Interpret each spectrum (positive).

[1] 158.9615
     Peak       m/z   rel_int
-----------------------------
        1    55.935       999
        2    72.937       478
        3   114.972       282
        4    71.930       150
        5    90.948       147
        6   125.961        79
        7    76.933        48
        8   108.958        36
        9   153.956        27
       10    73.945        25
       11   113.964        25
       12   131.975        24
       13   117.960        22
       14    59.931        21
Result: Reads as inorganic or metal-containing ion. Retention 19.6 min.

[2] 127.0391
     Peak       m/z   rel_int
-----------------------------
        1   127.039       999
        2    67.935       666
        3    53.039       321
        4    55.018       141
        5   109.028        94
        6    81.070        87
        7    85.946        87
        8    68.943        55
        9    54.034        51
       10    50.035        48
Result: Composition C6H7O3+; not identified further. Retention 19.4 min.

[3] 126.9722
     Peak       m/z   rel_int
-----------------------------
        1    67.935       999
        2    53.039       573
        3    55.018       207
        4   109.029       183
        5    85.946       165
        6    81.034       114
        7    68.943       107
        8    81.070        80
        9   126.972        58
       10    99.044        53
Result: Reads as inorganic or metal-containing ion. This scan alone may not settle the call. Retention 19.6 min.

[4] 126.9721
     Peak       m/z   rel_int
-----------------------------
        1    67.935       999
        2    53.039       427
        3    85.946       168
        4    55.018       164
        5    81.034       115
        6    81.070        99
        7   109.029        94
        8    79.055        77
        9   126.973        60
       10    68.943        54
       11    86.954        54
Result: Formula: undetermined. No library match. Retention 19.5 min.

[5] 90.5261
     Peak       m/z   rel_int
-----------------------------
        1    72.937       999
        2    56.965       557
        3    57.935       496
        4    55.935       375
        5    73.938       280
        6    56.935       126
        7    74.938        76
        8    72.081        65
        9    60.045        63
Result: Formula: undetermined. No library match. Retention 19.6 min.

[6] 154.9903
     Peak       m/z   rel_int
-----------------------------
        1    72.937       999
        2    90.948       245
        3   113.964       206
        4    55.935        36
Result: Reads as inorganic or metal-containing ion. Retention 19.6 min.

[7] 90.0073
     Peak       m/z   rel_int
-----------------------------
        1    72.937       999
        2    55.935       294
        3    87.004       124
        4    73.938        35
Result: Reads as inorganic or metal-containing ion. Retention 19.4 min.

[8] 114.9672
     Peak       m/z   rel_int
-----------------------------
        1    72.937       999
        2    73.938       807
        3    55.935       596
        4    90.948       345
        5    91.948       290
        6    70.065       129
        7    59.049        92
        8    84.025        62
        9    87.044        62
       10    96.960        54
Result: Reads as inorganic or metal-containing ion. Retention 19.5 min.

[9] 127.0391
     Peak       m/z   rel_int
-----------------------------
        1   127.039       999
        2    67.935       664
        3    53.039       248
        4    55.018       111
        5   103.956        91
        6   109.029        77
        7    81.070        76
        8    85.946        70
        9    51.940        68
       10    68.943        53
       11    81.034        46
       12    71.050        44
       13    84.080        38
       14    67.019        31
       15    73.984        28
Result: Composition C6H7O3+; not identified further. Retention 19.5 min.

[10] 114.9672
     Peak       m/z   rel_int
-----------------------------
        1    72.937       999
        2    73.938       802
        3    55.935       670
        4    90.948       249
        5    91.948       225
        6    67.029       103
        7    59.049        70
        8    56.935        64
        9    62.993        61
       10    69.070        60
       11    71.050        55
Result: Reads as inorganic or metal-containing ion. Retention 19.6 min.

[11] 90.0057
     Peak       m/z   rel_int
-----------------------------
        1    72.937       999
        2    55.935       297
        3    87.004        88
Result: Reads as inorganic or metal-containing ion. Retention 19.5 min.

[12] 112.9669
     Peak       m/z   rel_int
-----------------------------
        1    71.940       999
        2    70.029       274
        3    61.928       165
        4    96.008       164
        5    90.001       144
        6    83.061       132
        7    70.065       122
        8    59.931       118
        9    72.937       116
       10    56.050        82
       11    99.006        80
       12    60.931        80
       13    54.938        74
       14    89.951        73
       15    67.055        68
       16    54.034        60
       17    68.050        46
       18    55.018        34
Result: Formula: undetermined. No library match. Retention 19.4 min.

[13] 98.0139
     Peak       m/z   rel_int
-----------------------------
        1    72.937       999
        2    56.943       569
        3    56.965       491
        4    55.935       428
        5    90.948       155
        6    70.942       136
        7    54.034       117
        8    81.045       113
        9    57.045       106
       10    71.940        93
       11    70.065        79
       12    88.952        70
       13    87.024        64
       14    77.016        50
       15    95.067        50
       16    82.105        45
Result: Reads as inorganic or metal-containing ion. Retention 19.5 min.

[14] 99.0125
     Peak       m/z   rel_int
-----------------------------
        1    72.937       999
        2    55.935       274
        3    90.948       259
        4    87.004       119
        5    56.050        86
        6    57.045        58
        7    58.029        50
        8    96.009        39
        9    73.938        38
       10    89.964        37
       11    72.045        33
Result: Formula: undetermined. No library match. Retention 19.4 min.

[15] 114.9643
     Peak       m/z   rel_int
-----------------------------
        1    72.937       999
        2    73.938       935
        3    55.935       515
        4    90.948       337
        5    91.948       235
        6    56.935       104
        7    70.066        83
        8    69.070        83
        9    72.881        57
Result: Reads as inorganic or metal-containing ion. Retention 19.4 min.

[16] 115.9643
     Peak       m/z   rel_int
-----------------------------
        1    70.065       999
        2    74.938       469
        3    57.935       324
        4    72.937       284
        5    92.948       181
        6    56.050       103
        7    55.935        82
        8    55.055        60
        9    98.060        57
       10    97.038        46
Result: Reads as nickel adduct ion (NiC2H4NO+). This scan alone may not settle the call. Retention 19.5 min.

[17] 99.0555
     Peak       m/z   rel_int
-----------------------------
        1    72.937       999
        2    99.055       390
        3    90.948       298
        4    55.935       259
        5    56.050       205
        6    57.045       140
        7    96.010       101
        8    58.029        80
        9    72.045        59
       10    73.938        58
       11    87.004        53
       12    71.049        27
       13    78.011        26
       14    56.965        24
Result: Ion formula probably C4H7N2O+. Much of the strong signal is not assigned to this ion. Retention 19.5 min.

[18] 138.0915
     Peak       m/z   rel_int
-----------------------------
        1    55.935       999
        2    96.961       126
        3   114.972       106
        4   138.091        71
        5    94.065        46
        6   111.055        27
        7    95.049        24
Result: Ion formula probably C8H12NO+. Much of the strong signal is not assigned to this ion. Retention 19.5 min.

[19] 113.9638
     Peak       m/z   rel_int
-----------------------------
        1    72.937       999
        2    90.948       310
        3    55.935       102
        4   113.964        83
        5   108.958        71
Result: Reads as inorganic or metal-containing ion. Retention 19.4 min.

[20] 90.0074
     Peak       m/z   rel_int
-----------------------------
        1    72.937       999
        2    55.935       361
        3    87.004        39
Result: Reads as inorganic or metal-containing ion. Retention 19.5 min.

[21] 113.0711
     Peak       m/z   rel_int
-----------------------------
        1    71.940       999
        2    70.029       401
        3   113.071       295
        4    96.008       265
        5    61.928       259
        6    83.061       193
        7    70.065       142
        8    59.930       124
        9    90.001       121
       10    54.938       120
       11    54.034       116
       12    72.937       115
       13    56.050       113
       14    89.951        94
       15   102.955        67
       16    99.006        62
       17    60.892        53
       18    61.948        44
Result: Ion formula probably C5H9N2O+. This spectrum alone may not be enough to confirm it. Much of the strong signal is not assigned to this ion. Retention 19.4 min.

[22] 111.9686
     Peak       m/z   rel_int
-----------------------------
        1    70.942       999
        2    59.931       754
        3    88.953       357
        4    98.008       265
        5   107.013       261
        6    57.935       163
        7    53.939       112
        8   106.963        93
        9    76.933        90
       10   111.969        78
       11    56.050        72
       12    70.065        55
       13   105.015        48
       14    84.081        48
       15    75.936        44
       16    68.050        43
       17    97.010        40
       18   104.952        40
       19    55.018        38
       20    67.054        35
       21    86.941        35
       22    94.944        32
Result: Reads as inorganic or metal-containing ion. Retention 19.6 min.

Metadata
Acquired on: Orbitrap Fusion Lumos
Preparation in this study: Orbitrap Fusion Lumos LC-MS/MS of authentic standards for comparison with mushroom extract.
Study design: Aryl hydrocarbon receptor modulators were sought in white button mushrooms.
Material: 6-methylisoquinoline
Run type: standard
Data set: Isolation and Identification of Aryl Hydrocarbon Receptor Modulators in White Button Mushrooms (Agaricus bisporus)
Tags: AHR receptor, White botton mushroom, mass spectrometry
